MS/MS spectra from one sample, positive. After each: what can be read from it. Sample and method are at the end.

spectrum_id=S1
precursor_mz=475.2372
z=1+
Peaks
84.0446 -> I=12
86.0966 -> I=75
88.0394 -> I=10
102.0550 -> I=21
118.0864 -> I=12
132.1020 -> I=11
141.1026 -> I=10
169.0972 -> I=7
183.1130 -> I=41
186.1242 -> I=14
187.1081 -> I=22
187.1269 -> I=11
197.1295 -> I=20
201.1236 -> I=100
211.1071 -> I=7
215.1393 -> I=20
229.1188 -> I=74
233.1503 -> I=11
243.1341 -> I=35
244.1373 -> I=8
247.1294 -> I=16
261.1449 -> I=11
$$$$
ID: Fragments with one fitting formula: 169.0972 C8H13N2O2+, 141.1026 C7H13N2O+, 132.1020 C6H14NO2+, 118.0864 C5H12NO2+, 102.0550 C4H8NO2+, 88.0394 C3H6NO2+, 86.0966 C5H12N+, 84.0446 C4H6NO+. Possible markers: 86.0966 (leucine or isoleucine immonium). Ranked ion formulas (unconfirmed): C24H35N4O4S+ (score 0.08, explains 92%). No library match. RT = 127 s

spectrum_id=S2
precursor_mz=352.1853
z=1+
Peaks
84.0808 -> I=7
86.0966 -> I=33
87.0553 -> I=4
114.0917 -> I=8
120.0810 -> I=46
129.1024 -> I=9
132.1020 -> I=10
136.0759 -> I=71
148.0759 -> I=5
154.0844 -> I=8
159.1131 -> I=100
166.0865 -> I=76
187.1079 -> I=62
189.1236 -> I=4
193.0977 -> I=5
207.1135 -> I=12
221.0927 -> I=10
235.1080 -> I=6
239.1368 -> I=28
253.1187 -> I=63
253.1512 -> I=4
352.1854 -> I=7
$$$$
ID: [M+H]+ of C17H25N3O5; a weak lead is Val-Ser-Phe, CC(C)C(N)C(=O)NC(CO)C(=O)NC(Cc1ccccc1)C(=O)O or something close to it. Class: Polypeptides. (p = 0.64). RT = 127 s.
Peaks: 84.0808 C5H10N+; 86.0966 C5H12N+; 87.0553 C3H7N2O+; 114.0917 C6H12NO+; 120.0810 C8H10N+; 129.1024 C6H13N2O+; 132.1020 C6H14NO2+; 136.0759 C8H10NO+; 148.0759 C9H10NO+; 159.1131 C7H15N2O2+; 166.0865 C9H12NO2+; 187.1079 C8H15N2O3+; 189.1236 C8H17N2O3+; 193.0977 C10H13N2O2+; 207.1135 C11H15N2O2+; 221.0927 C11H13N2O3+; 235.1080 C12H15N2O3+; 253.1187 C12H17N2O4+ (C5H9NO lost); 352.1854 C17H26N3O5+ precursor
Candidates for C17H25N3O5 [M+H]+, with the chance of each: Val-Ser-Phe, CC(C)C(N)C(=O)NC(CO)C(=O)NC(Cc1ccccc1)C(=O)O, p=0.64; Ser-Val-Phe, CC(C)C(NC(=O)C(N)CO)C(=O)NC(Cc1ccccc1)C(=O)O, p=0.03; none of these, p=0.33

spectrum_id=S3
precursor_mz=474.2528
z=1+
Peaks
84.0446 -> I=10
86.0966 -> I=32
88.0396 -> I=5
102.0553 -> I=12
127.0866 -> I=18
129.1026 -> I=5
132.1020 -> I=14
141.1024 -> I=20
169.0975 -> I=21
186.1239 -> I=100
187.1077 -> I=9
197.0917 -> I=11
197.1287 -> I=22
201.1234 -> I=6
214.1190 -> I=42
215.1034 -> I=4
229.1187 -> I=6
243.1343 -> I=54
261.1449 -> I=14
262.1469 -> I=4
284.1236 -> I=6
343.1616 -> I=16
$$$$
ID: Fragments with one fitting formula: 169.0975 C8H13N2O2+, 141.1024 C7H13N2O+, 132.1020 C6H14NO2+, 127.0866 C6H11N2O+, 102.0553 C4H8NO2+, 88.0396 C3H6NO2+, 86.0966 C5H12N+, 84.0446 C4H6NO+. Possible markers: 86.0966 (leucine or isoleucine immonium). No confident formula. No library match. RT = 127 s

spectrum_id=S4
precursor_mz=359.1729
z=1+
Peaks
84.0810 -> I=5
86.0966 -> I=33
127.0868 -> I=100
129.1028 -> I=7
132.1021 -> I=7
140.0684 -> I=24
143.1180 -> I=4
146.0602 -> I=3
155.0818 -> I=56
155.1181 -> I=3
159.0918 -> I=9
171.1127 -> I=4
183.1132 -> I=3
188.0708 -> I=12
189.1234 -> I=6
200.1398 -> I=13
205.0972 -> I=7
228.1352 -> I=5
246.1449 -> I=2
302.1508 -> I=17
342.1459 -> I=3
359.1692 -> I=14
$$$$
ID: Likely NCC(=O)N1CCCC1C(=O)NC(Cc1c[nH]c2ccccc12)C(=O)O or a close isomer (C18H22N4O4, [M+H]+). Class: Carboxylic acids and derivatives. (p = 0.74). RT = 128 s.
Peaks: 84.0810 C5H10N+; 86.0966 C5H12N+; 127.0868 C6H11N2O+; 129.1028 C6H13N2O+; 132.1021 C6H14NO2+; 143.1180 C7H15N2O+; 155.0818 C7H11N2O2+; 159.0918 C10H11N2+; 171.1127 C8H15N2O2+; 188.0708 C11H10NO2+; 189.1234 C8H17N2O3+; 200.1398 C9H18N3O2+; 205.0972 C11H13N2O2+; 228.1352 C10H18N3O3+; 302.1508 C16H20N3O3+ (C2H3NO lost); 359.1692 C18H23N4O4+ precursor
Candidates for C18H22N4O4 [M+H]+, with the chance of each: NCC(=O)N1CCCC1C(=O)NC(Cc1c[nH]c2ccccc12)C(=O)O, p=0.74; none of these, p=0.26

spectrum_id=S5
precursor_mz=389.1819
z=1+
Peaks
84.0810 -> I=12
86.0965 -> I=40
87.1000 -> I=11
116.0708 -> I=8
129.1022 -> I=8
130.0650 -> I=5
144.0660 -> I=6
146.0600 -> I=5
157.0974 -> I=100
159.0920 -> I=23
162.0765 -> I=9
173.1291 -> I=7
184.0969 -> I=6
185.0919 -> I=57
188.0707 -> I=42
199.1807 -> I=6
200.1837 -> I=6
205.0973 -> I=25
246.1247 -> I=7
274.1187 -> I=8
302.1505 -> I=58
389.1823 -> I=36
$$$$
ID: [M+H]+ of C19H24N4O5; a weak lead is NC(CO)C(=O)N1CCCC1C(=O)NC(Cc1c[nH]c2ccccc12)C(=O)O or something close to it. Class: Carboxylic acids and derivatives. (p = 0.52). RT = 129 s.
Peaks: 84.0810 C5H10N+; 86.0965 C5H12N+; 116.0708 C5H10NO2+; 129.1022 C6H13N2O+; 130.0650 C9H8N+; 144.0660 C6H10NO3+; 146.0600 C9H8NO+; 157.0974 C7H13N2O2+; 159.0920 C10H11N2+; 162.0765 C6H12NO4+; 173.1291 C8H17N2O2+; 184.0969 C9H14NO3+; 185.0919 C8H13N2O3+; 188.0707 C11H10NO2+; 205.0973 C11H13N2O2+; 246.1247 C13H16N3O2+; 274.1187 C14H16N3O3+; 302.1505 C16H20N3O3+ (C3H5NO2 lost); 389.1823 C19H25N4O5+ precursor
Candidates for C19H24N4O5 [M+H]+, with the chance of each: NC(CO)C(=O)N1CCCC1C(=O)NC(Cc1c[nH]c2ccccc12)C(=O)O, p=0.38; none of these, p=0.62

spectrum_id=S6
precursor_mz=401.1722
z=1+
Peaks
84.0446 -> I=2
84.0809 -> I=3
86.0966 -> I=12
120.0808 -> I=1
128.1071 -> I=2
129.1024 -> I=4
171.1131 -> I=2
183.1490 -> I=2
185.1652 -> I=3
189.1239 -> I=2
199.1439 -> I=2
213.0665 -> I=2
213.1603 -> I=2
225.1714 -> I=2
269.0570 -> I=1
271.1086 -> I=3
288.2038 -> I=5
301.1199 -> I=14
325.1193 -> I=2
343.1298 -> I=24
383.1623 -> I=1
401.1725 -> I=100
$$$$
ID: Reads as metal adduct ion. (p = 0.52). RT = 131 s

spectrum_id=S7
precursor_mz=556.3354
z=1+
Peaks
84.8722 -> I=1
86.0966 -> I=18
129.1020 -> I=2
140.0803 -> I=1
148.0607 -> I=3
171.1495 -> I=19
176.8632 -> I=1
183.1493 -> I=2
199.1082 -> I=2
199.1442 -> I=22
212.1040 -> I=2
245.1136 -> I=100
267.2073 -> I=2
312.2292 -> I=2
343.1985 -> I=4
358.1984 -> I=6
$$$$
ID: Likely formula C26H45N5O8 ([M+H]+, ion C26H46N5O8+). Class: Polypeptides. (p = 0.79). RT = 132 s.
Peaks: 86.0966 C5H12N+; 171.1495 C9H19N2O+; 199.1442 C10H19N2O2+; 245.1136 C10H17N2O5+; 343.1985 C15H27N4O5+; 358.1984 C16H28N3O6+

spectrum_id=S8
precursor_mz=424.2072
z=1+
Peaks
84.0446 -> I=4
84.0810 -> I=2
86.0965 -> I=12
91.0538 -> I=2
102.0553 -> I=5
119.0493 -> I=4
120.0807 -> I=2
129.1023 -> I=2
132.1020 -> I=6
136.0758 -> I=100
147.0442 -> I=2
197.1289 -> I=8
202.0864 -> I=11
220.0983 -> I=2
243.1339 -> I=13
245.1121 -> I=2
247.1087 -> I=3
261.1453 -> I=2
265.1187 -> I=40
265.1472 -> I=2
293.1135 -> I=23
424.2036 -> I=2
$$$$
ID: [M+H]+ of C20H29N3O7; a weak lead is Tyr-Leu-Glu, CC(C)CC(NC(=O)C(N)Cc1ccc(O)cc1)C(=O)NC(CCC(=O)O)C(=O)O or something close to it. (p = 0.51). RT = 133 s.
Peaks: 86.0965 C5H12N+; 102.0553 C4H8NO2+; 132.1020 C6H14NO2+; 136.0758 C8H10NO+; 197.1289 C10H17N2O2+; 202.0864 C12H12NO2+; 243.1339 C11H19N2O4+; 265.1187 C13H17N2O4+; 293.1135 C14H17N2O5+; 424.2036 C20H30N3O7+ precursor

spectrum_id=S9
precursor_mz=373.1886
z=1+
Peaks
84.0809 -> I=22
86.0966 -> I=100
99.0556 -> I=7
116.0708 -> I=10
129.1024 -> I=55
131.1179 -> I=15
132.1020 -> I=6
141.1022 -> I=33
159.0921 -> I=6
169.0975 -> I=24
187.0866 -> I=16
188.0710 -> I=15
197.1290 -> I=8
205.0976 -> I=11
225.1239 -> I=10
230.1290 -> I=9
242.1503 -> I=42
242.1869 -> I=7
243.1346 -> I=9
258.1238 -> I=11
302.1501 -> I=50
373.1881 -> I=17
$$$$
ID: Likely CC(N)C(=O)N1CCCC1C(=O)NC(Cc1c[nH]c2ccccc12)C(=O)O or a close isomer (C19H24N4O4, [M+H]+). (p = 0.72). RT = 133 s.
Peaks: 84.0809 C5H10N+; 86.0966 C5H12N+; 99.0556 C4H7N2O+; 116.0708 C5H10NO2+; 129.1024 C6H13N2O+; 131.1179 C6H15N2O+; 132.1020 C6H14NO2+; 141.1022 C7H13N2O+; 159.0921 C10H11N2+; 169.0975 C8H13N2O2+; 187.0866 C11H11N2O+; 188.0710 C11H10NO2+; 197.1290 C10H17N2O2+; 205.0976 C11H13N2O2+; 225.1239 C11H17N2O3+; 230.1290 C13H16N3O+; 242.1503 C11H20N3O3+; 243.1346 C11H19N2O4+; 258.1238 C14H16N3O2+; 302.1501 C16H20N3O3+ (C3H5NO lost); 373.1881 C19H25N4O4+ precursor
Candidates for C19H24N4O4 [M+H]+, with the chance of each: CC(N)C(=O)N1CCCC1C(=O)NC(Cc1c[nH]c2ccccc12)C(=O)O, p=0.72; none of these, p=0.28

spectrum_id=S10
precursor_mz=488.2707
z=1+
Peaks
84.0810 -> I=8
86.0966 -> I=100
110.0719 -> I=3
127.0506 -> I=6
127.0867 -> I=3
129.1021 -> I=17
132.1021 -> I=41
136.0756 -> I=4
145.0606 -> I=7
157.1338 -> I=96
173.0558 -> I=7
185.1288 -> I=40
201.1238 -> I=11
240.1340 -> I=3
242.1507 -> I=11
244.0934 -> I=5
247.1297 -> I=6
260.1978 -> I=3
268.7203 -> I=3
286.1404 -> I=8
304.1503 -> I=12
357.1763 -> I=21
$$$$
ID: Best ion formula, uncertain: C21H38N5O8+. A better scan would help confirm this. (p = 0.61). RT = 133 s.
Peaks: 84.0810 C5H10N+; 86.0966 C5H12N+; 127.0506 C5H7N2O2+; 129.1021 C6H13N2O+; 132.1021 C6H14NO2+; 145.0606 C5H9N2O3+; 157.1338 C8H17N2O+; 173.0558 C6H9N2O4+; 185.1288 C9H17N2O2+; 201.1238 C9H17N2O3+; 242.1507 C11H20N3O3+; 244.0934 C9H14N3O5+; 247.1297 C10H19N2O5+; 286.1404 C12H20N3O5+; 304.1503 C12H22N3O6+; 357.1763 C15H25N4O6+

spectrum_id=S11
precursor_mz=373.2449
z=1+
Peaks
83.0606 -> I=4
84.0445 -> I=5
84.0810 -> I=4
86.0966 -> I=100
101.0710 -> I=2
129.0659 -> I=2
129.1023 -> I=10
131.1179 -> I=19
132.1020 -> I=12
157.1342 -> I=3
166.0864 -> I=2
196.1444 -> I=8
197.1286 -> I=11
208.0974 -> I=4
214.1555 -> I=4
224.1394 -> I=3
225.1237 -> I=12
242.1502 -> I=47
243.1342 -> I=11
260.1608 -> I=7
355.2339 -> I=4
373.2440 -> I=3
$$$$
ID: [M+H]+ of C17H32N4O5; a weak lead is Gln-Leu-Ile, CCC(C)C(NC(=O)C(CC(C)C)NC(=O)C(N)CCC(N)=O)C(=O)O or something close to it. Class: Carboxylic acids and derivatives. (p = 0.51). RT = 136 s.
Peaks: 83.0606 C4H7N2+; 84.0445 C4H6NO+; 84.0810 C5H10N+; 86.0966 C5H12N+; 129.1023 C6H13N2O+; 131.1179 C6H15N2O+; 132.1020 C6H14NO2+; 196.1444 C10H18N3O+; 197.1286 C10H17N2O2+; 214.1555 C10H20N3O2+; 225.1237 C11H17N2O3+; 242.1502 C11H20N3O3+; 243.1342 C11H19N2O4+; 260.1608 C11H22N3O4+; 373.2440 C17H33N4O5+ precursor

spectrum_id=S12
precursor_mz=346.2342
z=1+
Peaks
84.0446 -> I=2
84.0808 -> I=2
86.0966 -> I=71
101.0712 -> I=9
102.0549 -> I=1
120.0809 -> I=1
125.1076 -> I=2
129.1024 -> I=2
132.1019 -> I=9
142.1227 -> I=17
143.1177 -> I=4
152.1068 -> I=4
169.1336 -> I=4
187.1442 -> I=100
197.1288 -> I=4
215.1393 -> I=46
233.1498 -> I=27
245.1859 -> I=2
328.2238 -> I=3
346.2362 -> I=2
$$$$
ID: [M+H]+ of C16H31N3O5; a weak lead is Thr-Leu-Ile, CCC(C)C(NC(=O)C(CC(C)C)NC(=O)C(N)C(C)O)C(=O)O or something close to it. Class: Polypeptides. (p = 0.52). RT = 136 s.
Peaks: 86.0966 C5H12N+; 101.0712 C4H9N2O+; 132.1019 C6H14NO2+; 142.1227 C8H16NO+; 143.1177 C7H15N2O+; 187.1442 C9H19N2O2+; 197.1288 C10H17N2O2+; 215.1393 C10H19N2O3+; 233.1498 C10H21N2O4+; 346.2362 C16H32N3O5+ precursor
Candidates for C16H31N3O5 [M+H]+, with the chance of each: Thr-Ile-Ile, CCC(C)C(NC(=O)C(NC(=O)C(N)C(C)O)C(C)CC)C(=O)O, p=0.13; Thr-Ile-Leu, CCC(C)C(NC(=O)C(N)C(C)O)C(=O)NC(CC(C)C)C(=O)O, p=0.07; Thr-Leu-Ile, CCC(C)C(NC(=O)C(CC(C)C)NC(=O)C(N)C(C)O)C(=O)O, p=0.05; none of these, p=0.75

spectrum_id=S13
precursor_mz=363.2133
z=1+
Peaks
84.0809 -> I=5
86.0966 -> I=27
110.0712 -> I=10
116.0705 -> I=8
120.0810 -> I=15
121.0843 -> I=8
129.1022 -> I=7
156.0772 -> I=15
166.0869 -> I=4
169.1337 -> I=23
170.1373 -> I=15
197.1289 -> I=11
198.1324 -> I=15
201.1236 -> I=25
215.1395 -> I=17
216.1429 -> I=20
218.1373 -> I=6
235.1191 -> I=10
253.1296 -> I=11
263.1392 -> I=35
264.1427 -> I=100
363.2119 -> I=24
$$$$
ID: Fragments with one fitting formula: 169.1337 C9H17N2O+, 156.0772 C6H10N3O2+, 129.1022 C6H13N2O+, 120.0810 C8H10N+, 116.0705 C5H10NO2+, 110.0712 C5H8N3+, 86.0966 C5H12N+. Possible markers: 120.0810 (phenylalanine immonium), 86.0966 (leucine or isoleucine immonium). No confident formula. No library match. RT = 136 s

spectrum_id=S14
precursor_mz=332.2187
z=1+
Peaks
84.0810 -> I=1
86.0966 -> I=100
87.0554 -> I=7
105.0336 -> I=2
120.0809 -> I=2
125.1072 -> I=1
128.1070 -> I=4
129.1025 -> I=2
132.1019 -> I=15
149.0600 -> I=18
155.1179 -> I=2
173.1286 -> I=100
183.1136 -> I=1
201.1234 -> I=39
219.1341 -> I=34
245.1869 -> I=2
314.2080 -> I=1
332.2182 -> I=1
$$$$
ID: [M+H]+ of C15H29N3O5; a weak lead is Leu-Ser-Ile, CCC(C)C(NC(=O)C(CO)NC(=O)C(N)CC(C)C)C(=O)O or something close to it. (p = 0.51). RT = 137 s.
Peaks: 86.0966 C5H12N+; 87.0554 C3H7N2O+; 132.1019 C6H14NO2+; 149.0600 C9H9O2+; 173.1286 C8H17N2O2+; 201.1234 C9H17N2O3+; 219.1341 C9H19N2O4+; 332.2182 C15H30N3O5+ precursor
Candidates for C15H29N3O5 [M+H]+, with the chance of each: Ile-Ser-Ile, CCC(C)C(N)C(=O)NC(CO)C(=O)NC(C(=O)O)C(C)CC, p=0.11; Leu-Ser-Leu, CC(C)CC(N)C(=O)NC(CO)C(=O)NC(CC(C)C)C(=O)O, p=0.06; Ile-Ser-Leu, CCC(C)C(N)C(=O)NC(CO)C(=O)NC(CC(C)C)C(=O)O, p=0.04; Leu-Ser-Ile, CCC(C)C(NC(=O)C(CO)NC(=O)C(N)CC(C)C)C(=O)O, p=0.04; none of these, p=0.75

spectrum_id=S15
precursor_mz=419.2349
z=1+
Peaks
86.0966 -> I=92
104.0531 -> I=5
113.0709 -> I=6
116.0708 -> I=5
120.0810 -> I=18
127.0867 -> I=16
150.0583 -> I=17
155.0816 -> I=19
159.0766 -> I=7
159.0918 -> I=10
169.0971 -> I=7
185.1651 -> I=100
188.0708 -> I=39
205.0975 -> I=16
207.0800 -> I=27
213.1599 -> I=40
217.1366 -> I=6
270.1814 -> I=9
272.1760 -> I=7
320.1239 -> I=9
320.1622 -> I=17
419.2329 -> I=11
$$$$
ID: Likely formula C18H34N4O5S ([M+H]+, ion C18H35N4O5S+). (p = 0.85). RT = 138 s.
Peaks: 86.0966 C5H12N+; 104.0531 C4H10NS+; 113.0709 C5H9N2O+; 116.0708 C5H10NO2+; 120.0810 C8H10N+; 127.0867 C6H11N2O+; 150.0583 C5H12NO2S+; 155.0816 C7H11N2O2+; 159.0766 C6H11N2O3+; 159.0918 C10H11N2+; 169.0971 C8H13N2O2+; 185.1651 C10H21N2O+; 188.0708 C11H10NO2+; 205.0975 C11H13N2O2+; 213.1599 C11H21N2O2+; 217.1366 C10H21N2OS+; 270.1814 C13H24N3O3+; 272.1760 C16H22N3O+; 419.2329 C18H35N4O5S+ precursor

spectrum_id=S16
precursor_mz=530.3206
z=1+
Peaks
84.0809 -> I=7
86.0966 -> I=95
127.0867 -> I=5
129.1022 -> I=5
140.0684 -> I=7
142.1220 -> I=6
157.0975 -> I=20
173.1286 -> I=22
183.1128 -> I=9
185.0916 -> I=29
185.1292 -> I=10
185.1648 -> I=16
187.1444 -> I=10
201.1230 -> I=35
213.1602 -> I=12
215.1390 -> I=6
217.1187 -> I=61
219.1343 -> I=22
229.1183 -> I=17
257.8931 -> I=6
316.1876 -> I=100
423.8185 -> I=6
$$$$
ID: [M+H]+ of C24H43N5O8; a weak lead is CCC(C)C(N)C(=O)NC(C(=O)N1CCCC1C(=O)NC(CO)C(=O)NC(CC(C)C)C(=O)O)C(C)O or something close to it. Class: Polypeptides. (p = 0.50). RT = 140 s.
Peaks: 84.0809 C5H10N+; 86.0966 C5H12N+; 127.0867 C6H11N2O+; 129.1022 C6H13N2O+; 142.1220 C8H16NO+; 157.0975 C7H13N2O2+; 173.1286 C8H17N2O2+; 183.1128 C9H15N2O2+; 185.0916 C8H13N2O3+; 185.1292 C9H17N2O2+; 185.1648 C10H21N2O+; 187.1444 C9H19N2O2+; 201.1230 C9H17N2O3+; 213.1602 C11H21N2O2+; 215.1390 C10H19N2O3+; 217.1187 C9H17N2O4+; 219.1343 C9H19N2O4+; 229.1183 C10H17N2O4+; 316.1876 C14H26N3O5+

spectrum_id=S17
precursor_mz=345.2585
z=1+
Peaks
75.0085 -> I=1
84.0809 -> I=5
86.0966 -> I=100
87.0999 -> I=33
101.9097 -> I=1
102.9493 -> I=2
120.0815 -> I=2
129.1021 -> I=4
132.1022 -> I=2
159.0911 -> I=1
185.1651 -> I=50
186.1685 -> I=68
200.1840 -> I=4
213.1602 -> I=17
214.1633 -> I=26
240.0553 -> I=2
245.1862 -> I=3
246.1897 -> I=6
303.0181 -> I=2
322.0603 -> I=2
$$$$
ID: Likely formula C17H33N3O4 ([M+H]+, ion C17H34N3O4+). The selected precursor is its M+1 isotope peak. (p = 0.70). RT = 140 s

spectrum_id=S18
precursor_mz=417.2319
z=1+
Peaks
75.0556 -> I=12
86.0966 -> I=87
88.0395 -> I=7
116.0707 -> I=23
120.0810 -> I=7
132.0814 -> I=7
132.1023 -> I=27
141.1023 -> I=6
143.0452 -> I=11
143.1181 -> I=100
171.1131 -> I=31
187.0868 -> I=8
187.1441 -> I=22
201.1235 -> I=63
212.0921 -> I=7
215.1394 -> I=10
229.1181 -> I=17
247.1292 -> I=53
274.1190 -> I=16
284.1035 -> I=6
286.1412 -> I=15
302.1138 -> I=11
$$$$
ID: Fragments with one fitting formula: 171.1131 C8H15N2O2+, 143.1181 C7H15N2O+, 143.0452 C5H7N2O3+, 141.1023 C7H13N2O+, 132.1023 C6H14NO2+, 132.0814 C9H10N+, 120.0810 C8H10N+, 116.0707 C5H10NO2+, 88.0395 C3H6NO2+, 86.0966 C5H12N+, 75.0556 C2H7N2O+. Possible markers: 86.0966 (leucine or isoleucine immonium). No confident formula. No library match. RT = 141 s

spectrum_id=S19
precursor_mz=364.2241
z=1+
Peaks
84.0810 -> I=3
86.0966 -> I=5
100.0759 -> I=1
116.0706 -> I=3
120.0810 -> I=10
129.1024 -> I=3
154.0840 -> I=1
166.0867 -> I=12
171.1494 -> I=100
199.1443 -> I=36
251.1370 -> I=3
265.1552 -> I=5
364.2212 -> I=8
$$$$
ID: Likely Val-Val-Phe, CC(C)C(N)C(=O)NC(C(=O)NC(Cc1ccccc1)C(=O)O)C(C)C or a close isomer (C19H29N3O4, [M+H]+). Class: Polypeptides. (p = 0.75). RT = 142 s.
Peaks: 86.0966 C5H12N+; 120.0810 C8H10N+; 166.0867 C9H12NO2+; 171.1494 C9H19N2O+; 199.1443 C10H19N2O2+; 265.1552 C14H21N2O3+ (C5H9NO lost); 364.2212 C19H30N3O4+ precursor
Candidates for C19H29N3O4 [M+H]+, with the chance of each: Val-Val-Phe, CC(C)C(N)C(=O)NC(C(=O)NC(Cc1ccccc1)C(=O)O)C(C)C, p=0.75; none of these, p=0.25

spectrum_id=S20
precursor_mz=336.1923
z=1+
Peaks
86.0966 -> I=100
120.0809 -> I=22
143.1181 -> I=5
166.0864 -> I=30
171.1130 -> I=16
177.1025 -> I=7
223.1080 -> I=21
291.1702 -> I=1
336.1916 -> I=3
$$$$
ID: [M+H]+ of C17H25N3O4; a weak lead is Ile-Gly-Phe, CCC(C)C(N)C(=O)NCC(=O)NC(Cc1ccccc1)C(=O)O or something close to it. Class: Polypeptides. (p = 0.60). RT = 143 s.
Peaks: 86.0966 C5H12N+; 120.0809 C8H10N+; 143.1181 C7H15N2O+; 166.0864 C9H12NO2+; 171.1130 C8H15N2O2+; 177.1025 C10H13N2O+; 223.1080 C11H15N2O3+; 336.1916 C17H26N3O4+ precursor
Candidates for C17H25N3O4 [M+H]+, with the chance of each: Ile-Gly-Phe, CCC(C)C(N)C(=O)NCC(=O)NC(Cc1ccccc1)C(=O)O, p=0.60; Leu-Gly-Phe, CC(C)CC(N)C(=O)NCC(=O)NC(Cc1ccccc1)C(=O)O, p=0.15; none of these, p=0.25

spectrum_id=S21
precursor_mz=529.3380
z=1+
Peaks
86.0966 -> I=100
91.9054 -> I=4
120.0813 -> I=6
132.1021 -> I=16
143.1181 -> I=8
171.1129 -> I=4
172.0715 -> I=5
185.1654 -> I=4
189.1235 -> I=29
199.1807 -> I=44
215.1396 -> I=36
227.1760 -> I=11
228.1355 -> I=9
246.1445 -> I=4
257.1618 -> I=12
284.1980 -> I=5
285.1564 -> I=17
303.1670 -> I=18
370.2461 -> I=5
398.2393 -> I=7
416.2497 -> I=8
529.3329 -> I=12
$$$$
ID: Likely formula C24H44N6O7 ([M+H]+, ion C24H45N6O7+). (p = 0.73). RT = 145 s.
Peaks: 86.0966 C5H12N+; 120.0813 C8H10N+; 132.1021 C6H14NO2+; 143.1181 C7H15N2O+; 172.0715 C6H10N3O3+; 189.1235 C8H17N2O3+; 199.1807 C11H23N2O+; 215.1396 C10H19N2O3+; 227.1760 C12H23N2O2+; 257.1618 C11H21N4O3+; 284.1980 C14H26N3O3+; 285.1564 C12H21N4O4+; 303.1670 C12H23N4O5+; 370.2461 C17H32N5O4+; 398.2393 C18H32N5O5+; 416.2497 C18H34N5O6+; 529.3329 C24H45N6O7+ precursor

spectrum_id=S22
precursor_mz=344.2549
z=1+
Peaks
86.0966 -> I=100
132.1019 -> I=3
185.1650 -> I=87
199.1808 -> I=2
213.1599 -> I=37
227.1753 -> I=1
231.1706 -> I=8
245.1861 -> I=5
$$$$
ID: [M+H]+ of C17H33N3O4; a weak lead is Val-Leu-Ile, CCC(C)C(NC(=O)C(CC(C)C)NC(=O)C(N)C(C)C)C(=O)O or something close to it. Class: Polypeptides. (p = 0.51). RT = 145 s.
Peaks: 86.0966 C5H12N+; 185.1650 C10H21N2O+; 213.1599 C11H21N2O2+; 231.1706 C11H23N2O3+; 245.1861 C12H25N2O3+ (C5H9NO lost)

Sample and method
Species: Bacillus subtilis
Acquired on: Q Exactive
Preparation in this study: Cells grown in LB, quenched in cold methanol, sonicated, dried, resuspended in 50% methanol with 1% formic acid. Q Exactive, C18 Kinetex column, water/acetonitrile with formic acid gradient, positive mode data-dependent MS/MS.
Data set: Bacillus-Fungus interaction IV
Accession: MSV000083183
